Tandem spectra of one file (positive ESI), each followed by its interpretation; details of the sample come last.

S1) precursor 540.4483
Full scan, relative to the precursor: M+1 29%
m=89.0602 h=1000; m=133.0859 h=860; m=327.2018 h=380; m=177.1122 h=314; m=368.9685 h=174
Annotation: Tentatively CCCCCCCCCCCCCCOCCOCCOCCOCCOCCOCCOCCO or a related isomer (C28H58O8, [M+NH4]+). Likely class: Organooxygen compounds. Confidence 0.60. RT 20.2 min. Energy setting: 25.
Annotated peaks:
327.2018 C14H31O8+
Ranked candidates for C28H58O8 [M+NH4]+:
CCCCCCCCCCCCCCOCCOCCOCCOCCOCCOCCOCCO, p=60%
other, p=40%

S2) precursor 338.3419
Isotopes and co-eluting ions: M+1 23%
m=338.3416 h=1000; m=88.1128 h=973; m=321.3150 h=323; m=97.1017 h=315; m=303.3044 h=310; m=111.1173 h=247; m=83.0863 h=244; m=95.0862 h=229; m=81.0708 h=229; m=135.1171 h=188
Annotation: Likely formula C22H43NO ([M+H]+, ion C22H44NO+). Likely class: Fatty Acyls. Confidence 0.94. RT 20.2 min. Energy setting: 25.
Annotated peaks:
81.0708 C6H9+
83.0863 C6H11+
88.1128 C5H14N+
95.0862 C7H11+
97.1017 C7H13+
111.1173 C8H15+
135.1171 C10H15+
338.3416 C22H44NO+ (precursor)

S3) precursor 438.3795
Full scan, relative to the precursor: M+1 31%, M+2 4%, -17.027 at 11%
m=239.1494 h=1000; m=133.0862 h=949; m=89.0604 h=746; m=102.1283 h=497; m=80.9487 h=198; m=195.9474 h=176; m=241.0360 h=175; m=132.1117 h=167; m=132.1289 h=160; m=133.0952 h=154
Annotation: Tentative composition C23H52NO6+. Likely class: Organooxygen compounds. Confidence 0.86. RT 20.2 min. Energy setting: 25.
Annotated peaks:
239.1494 C10H23O6+

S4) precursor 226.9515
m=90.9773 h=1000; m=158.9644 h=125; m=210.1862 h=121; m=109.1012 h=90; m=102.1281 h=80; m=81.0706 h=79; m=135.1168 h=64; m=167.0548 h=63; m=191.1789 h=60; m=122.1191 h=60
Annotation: Likely salt cluster ion: C3HO4F3Na3+. Confidence 0.97. RT 20.2 min. Energy setting: 25.

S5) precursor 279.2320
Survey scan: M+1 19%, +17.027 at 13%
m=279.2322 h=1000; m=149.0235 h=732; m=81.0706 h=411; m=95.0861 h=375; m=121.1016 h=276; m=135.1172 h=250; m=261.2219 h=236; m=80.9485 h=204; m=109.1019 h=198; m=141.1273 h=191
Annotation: Ion formula C18H31O2+; adduct and structure open. Likely class: Fatty Acyls. Confidence 1.00. RT 20.2 min. Energy setting: 25.
Annotated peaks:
81.0706 C6H9+
95.0861 C7H11+
109.1019 C8H13+
121.1016 C9H13+
135.1172 C10H15+
141.1273 C9H17O+
261.2219 C18H29O+ (loss of H2O)
279.2322 C18H31O2+ (precursor)

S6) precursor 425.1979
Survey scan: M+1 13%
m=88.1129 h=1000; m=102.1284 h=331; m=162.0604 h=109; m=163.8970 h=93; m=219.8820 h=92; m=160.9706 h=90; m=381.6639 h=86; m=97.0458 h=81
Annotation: Small ions: 102.1284 C6H16N+, 88.1129 C5H14N+. RT 20.2 min. Energy setting: 25.

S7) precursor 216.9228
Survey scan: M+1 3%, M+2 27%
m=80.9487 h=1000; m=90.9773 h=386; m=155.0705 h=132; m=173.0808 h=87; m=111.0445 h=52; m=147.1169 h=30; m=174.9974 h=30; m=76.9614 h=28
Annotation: Likely salt cluster ion: C2H2O4ClNa4+. Confidence 0.97. RT 20.2 min. Energy setting: 25.

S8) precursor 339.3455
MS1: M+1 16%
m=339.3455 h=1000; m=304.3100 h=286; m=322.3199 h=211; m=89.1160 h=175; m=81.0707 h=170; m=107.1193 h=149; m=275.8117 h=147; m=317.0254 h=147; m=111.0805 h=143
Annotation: Ion formula C22H44NO+; adduct and structure open. The selected precursor is its M+1 isotope peak. RT 20.2 min. Energy setting: 25.

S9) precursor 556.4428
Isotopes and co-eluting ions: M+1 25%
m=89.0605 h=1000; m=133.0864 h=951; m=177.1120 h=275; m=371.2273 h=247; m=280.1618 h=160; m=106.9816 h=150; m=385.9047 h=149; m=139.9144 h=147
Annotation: Tentatively Octaethylene glycol monododecyl ether, CCCCCCCCCCCCOCCOCCOCCOCCOCCOCCOCCOCCO or a related isomer (C28H58O9, [M+NH4]+). Likely class: Organooxygen compounds. This scan alone may not settle the call. Confidence 0.66. RT 20.2 min. Energy setting: 25.
Annotated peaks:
89.0605 C4H9O2+
133.0864 C6H13O3+
Ranked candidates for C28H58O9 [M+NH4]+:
Octaethylene glycol monododecyl ether, CCCCCCCCCCCCOCCOCCOCCOCCOCCOCCOCCOCCO, p=66%
other, p=34%

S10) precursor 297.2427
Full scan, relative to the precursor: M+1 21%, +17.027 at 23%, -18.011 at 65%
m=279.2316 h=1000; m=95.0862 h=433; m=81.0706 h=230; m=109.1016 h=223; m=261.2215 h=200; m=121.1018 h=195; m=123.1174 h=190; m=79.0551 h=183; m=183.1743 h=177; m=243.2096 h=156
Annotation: Ion formula C18H33O3+; adduct and structure open. Confidence 1.00. RT 20.2 min. Energy setting: 25.
Annotated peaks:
79.0551 C6H7+
81.0706 C6H9+
95.0862 C7H11+
109.1016 C8H13+
121.1018 C9H13+
123.1174 C9H15+
183.1743 C12H23O+

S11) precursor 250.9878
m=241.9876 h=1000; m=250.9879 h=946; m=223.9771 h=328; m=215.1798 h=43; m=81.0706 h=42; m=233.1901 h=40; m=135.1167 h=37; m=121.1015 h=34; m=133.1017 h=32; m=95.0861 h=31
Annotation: Likely inorganic or metal-containing ion. This scan alone may not settle the call. Confidence 0.78. The spectrum may be mixed. RT 20.2 min. Energy setting: 25.

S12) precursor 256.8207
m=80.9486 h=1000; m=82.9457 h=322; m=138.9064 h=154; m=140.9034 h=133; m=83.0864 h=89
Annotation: Likely inorganic or metal-containing ion. Confidence 0.80. RT 20.3 min. Energy setting: 25.

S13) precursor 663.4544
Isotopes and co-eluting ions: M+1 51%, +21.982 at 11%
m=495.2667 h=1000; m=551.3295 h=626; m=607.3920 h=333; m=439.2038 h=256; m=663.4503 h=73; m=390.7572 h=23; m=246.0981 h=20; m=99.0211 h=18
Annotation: [M+H]+ of C42H63O4P, probably Tris(2,4-di-tert-butylphenyl)phosphate, CC(C)(C)c1ccc(OP(=O)(Oc2ccc(C(C)(C)C)cc2C(C)(C)C)Oc2ccc(C(C)(C)C)cc2C(C)(C)C)c(C(C)(C)C)c1. Likely class: Organic phosphoric acids and derivatives. Confidence 0.80. RT 20.3 min. Energy setting: 25.
Annotated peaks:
495.2667 C30H40O4P+
551.3295 C34H48O4P+
607.3920 C38H56O4P+ (loss of C4H8)
663.4503 C42H64O4P+ (precursor)
Ranked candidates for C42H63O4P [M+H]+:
Tris(2,4-di-tert-butylphenyl)phosphate, CC(C)(C)c1ccc(OP(=O)(Oc2ccc(C(C)(C)C)cc2C(C)(C)C)Oc2ccc(C(C)(C)C)cc2C(C)(C)C)c(C(C)(C)C)c1, p=80%
tris(3,5-ditert-butylphenyl) phosphate, CC(C)(C)c1cc(OP(=O)(Oc2cc(C(C)(C)C)cc(C(C)(C)C)c2)Oc2cc(C(C)(C)C)cc(C(C)(C)C)c2)cc(C(C)(C)C)c1, p=4%
other, p=16%

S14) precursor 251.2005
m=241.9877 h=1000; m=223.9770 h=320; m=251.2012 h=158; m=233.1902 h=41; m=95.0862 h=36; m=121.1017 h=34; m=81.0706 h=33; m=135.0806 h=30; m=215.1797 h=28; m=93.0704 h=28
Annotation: Ion formula C16H27O2+; adduct and structure open. Some main peaks are unassigned, so the spectrum may be mixed. The spectrum may be mixed. RT 20.3 min. Energy setting: 25.

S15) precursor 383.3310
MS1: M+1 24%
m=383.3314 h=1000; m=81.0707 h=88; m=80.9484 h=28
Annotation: Ion formula C27H43O+; adduct and structure open. This scan alone may not settle the call. Confidence 0.96. RT 20.3 min. Energy setting: 25.
Annotated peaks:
81.0707 C6H9+
383.3314 C27H43O+ (precursor)
Ranked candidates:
3,5-cholestadien-7-one, CC(C)CCCC(C)C1CCC2C3C(=O)C=C4C=CCCC4(C)C3CCC12C as [M+H]+, p=37%
CC(C)CCCC(C)C1CCC2C3C(C=O)=C4C=CCCC4(C)C3CCC12C as [M+H]+, p=12%
7-Oxocholesterol, CC(C)CCCC(C)C1CCC2C3C(=O)C=C4CC(O)CCC4(C)C3CCC12C as [M+H-H2O]+, p=7%
CC(C)CCCC(C)C1CCC2C3=CC=C4CC(=O)CCC4(C)C3CCC21C as [M+H]+, p=3%
other, p=41%

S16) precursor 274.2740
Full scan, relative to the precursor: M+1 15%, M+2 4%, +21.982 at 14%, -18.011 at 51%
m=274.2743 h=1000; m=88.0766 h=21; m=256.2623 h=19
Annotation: Tentative composition C16H36NO2+. This scan alone may not settle the call. Confidence 0.83. RT 20.3 min. Energy setting: 25.
Annotated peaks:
88.0766 C4H10NO+
274.2743 C16H36NO2+ (precursor)

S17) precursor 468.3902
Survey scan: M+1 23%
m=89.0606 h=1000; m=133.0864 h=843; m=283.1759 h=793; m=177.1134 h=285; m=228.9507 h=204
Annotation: Likely formula C24H50O7 ([M+NH4]+, ion C24H54NO7+). Likely class: Organooxygen compounds. Confidence 0.77. RT 20.3 min. Energy setting: 25.
Annotated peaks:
283.1759 C12H27O7+
Ranked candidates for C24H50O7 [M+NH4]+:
Hexaethylene glycol monododecyl ether, CCCCCCCCCCCCOCCOCCOCCOCCOCCOCCO, p=14%
CCCCCCCCCCC(C)OCCOCCOCCOCCOCCOCCO (in silico), p=10%
CC(C)CC(C)CC(CC(C)C)OCCOCCOCCOCCOCCOCCO, p=5%
other, p=71%

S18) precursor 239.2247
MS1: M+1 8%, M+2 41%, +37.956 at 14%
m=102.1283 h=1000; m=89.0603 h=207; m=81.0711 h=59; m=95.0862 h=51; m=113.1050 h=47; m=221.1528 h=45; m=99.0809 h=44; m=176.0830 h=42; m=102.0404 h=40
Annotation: Small ions: 102.1283 C6H16N+. RT 20.3 min. Energy setting: 25.

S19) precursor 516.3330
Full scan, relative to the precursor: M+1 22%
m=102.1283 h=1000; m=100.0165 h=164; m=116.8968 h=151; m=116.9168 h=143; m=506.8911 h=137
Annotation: Formula candidates: C30H46NO6+ (55% of fragment height). Small ions: 102.1283 C6H16N+. RT 20.3 min. Energy setting: 25.

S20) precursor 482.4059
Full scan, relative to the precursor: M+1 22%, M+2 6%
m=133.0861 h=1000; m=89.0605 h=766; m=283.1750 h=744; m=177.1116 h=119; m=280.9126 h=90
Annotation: Tentatively CCCCCCCCCCCCCOCCOCCOCCOCCOCCOCCO or a related isomer (C25H52O7, [M+NH4]+). Likely class: Organooxygen compounds. Confidence 0.52. RT 20.3 min. Energy setting: 25.
Ranked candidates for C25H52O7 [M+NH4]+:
CCCCCCCCCCCCCOCCOCCOCCOCCOCCOCCO, p=32%
other, p=68%

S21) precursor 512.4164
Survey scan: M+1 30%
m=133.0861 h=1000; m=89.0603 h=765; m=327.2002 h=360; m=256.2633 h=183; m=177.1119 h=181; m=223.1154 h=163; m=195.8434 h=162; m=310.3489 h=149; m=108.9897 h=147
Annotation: Tentative composition C26H58NO8+. This spectrum alone may not be enough to confirm it. Confidence 0.83. RT 20.3 min. Energy setting: 25.
Annotated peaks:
89.0603 C4H9O2+
133.0861 C6H13O3+
Ranked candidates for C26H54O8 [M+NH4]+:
Dodecylheptaglycol, CCCCCCCCCCCCOCCOCCOCCOCCOCCOCCOCCO, p=44%
other, p=56%

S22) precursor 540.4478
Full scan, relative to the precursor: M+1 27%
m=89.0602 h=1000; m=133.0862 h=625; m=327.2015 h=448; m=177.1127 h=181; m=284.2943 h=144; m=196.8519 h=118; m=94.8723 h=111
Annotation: Tentatively CCCCCCCCCCCCCCOCCOCCOCCOCCOCCOCCOCCO or a related isomer (C28H58O8, [M+NH4]+). Likely class: Organooxygen compounds. Confidence 0.60. RT 20.3 min. Energy setting: 25.
Ranked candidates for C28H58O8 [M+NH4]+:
CCCCCCCCCCCCCCOCCOCCOCCOCCOCCOCCOCCO, p=60%
other, p=40%

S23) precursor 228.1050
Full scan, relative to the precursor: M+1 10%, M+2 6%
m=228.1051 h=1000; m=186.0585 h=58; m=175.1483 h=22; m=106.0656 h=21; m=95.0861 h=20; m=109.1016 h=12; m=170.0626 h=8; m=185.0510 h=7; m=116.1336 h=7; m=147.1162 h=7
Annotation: Precursor loses C3H6 to 186.0585. Small ions: 109.1016 C8H13+, 106.0656 C7H8N+, 95.0861 C7H11+. RT 20.3 min. Energy setting: 25.

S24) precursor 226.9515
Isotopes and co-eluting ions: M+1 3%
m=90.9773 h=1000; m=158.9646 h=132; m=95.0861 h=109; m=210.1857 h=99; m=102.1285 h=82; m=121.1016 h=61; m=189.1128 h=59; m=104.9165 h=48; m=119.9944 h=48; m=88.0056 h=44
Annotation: Likely salt cluster ion: C3HO4F3Na3+. Confidence 0.97. RT 20.3 min. Energy setting: 25.

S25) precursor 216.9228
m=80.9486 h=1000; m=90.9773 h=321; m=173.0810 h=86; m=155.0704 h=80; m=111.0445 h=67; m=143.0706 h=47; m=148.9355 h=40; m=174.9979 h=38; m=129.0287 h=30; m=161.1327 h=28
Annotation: Likely salt cluster ion: C2H2O4ClNa4+. Confidence 0.97. RT 20.4 min. Energy setting: 25.

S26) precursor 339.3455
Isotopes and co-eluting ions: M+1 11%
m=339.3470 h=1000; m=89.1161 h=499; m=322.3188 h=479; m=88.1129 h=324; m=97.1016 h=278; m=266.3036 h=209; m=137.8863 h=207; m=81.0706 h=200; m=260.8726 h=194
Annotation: Ion formula C22H44NO+; adduct and structure open. The selected precursor is its M+1 isotope peak. RT 20.4 min. Energy setting: 25.

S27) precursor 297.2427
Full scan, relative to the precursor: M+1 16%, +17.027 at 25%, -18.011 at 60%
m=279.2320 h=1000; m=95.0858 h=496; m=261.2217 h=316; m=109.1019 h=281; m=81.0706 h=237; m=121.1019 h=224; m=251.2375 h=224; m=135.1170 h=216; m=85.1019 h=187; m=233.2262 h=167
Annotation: Ion formula C18H33O3+; adduct and structure open. Confidence 1.00. RT 20.4 min. Energy setting: 25.
Annotated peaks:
81.0706 C6H9+
85.1019 C6H13+
95.0858 C7H11+
109.1019 C8H13+
121.1019 C9H13+
135.1170 C10H15+
251.2375 C17H31O+ (loss of CH2O2)
261.2217 C18H29O+ (loss of 2 H2O)

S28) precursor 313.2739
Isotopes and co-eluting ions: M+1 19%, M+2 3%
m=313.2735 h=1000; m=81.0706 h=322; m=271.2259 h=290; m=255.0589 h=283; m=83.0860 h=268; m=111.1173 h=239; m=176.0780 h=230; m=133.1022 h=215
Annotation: Tentative composition C19H37O3+. Confidence 0.71. RT 20.4 min. Energy setting: 25.
Annotated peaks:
81.0706 C6H9+
83.0860 C6H11+
111.1173 C8H15+
133.1022 C10H13+
313.2735 C19H37O3+ (precursor)
Ranked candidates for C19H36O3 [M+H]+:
C=CCCCCCCCC(O)C1CC(O)C(CCCCC)O1, p=9%
methyl 14-[(2S,3R)-3-ethyloxiran-2-yl]tetradecanoate, CCC1OC1CCCCCCCCCCCCCC(=O)OC, p=4%
other, p=87%

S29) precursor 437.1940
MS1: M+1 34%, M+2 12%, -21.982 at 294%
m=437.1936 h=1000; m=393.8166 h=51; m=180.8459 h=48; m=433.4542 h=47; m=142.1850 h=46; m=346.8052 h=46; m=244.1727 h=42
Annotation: Tentative composition C24H30NaO6+. Another ion of the same compound would help confirm this. RT 20.4 min. Energy setting: 25.

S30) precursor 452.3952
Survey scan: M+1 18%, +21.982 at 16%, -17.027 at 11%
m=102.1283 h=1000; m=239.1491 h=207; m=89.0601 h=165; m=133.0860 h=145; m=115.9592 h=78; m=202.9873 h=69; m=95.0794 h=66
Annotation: Tentative composition C24H54NO6+. Confidence 0.85. RT 20.4 min. Energy setting: 25.

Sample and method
Organism or sample type: Homo sapiens
Mass spectrometer: Thermo Q Exactive Orbitrap
Sample metadata: genotype: STBD1 knockdown (shSTBD1); method: positive ion mode; material: renal cancer cells; strain: RCC4; medium: DMEM with 10% fetal bovine serum; extract: methanol-chloroform lipid extraction
Data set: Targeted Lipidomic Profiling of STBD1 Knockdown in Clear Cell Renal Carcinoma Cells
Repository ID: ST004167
